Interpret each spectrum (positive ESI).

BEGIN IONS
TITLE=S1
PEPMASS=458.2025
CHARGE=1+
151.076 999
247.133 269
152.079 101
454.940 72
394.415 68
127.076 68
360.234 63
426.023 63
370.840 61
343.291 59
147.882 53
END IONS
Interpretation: C21H32NO10+; most likely C21H28O10 as [M+NH4]+. No structure assigned. Class: Organooxygen compounds. This scan alone may not settle the call. Retention 2.9 min.
Annotated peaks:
247.133 = C15H19O3+
151.076 = C9H11O2+
127.076 = C7H11O2+
Possible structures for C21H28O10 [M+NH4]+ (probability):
gamma-CEHC glucuronide, Cc1c(OC2OC(C(=O)O)C(O)C(O)C2O)cc2c(c1C)OC(C)(CCC(=O)O)CC2, p=19%
something else, p=81%

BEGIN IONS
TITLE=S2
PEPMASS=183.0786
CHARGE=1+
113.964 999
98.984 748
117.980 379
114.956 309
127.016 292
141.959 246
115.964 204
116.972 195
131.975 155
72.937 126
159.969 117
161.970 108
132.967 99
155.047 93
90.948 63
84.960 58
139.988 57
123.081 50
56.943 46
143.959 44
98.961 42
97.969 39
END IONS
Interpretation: Composition C6H16O4P+; not identified further. Much of the strong signal is not assigned to this ion. Retention 3.0 min.

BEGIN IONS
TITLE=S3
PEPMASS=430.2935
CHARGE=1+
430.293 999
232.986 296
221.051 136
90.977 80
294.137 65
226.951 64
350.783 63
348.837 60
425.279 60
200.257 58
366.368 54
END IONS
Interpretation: Composition C24H41NNaO4+; not identified further. Another ion of the same compound would help confirm this. Retention 3.6 min.

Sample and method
Organism or sample type: Homo sapiens
Instrument: Q Exactive
Study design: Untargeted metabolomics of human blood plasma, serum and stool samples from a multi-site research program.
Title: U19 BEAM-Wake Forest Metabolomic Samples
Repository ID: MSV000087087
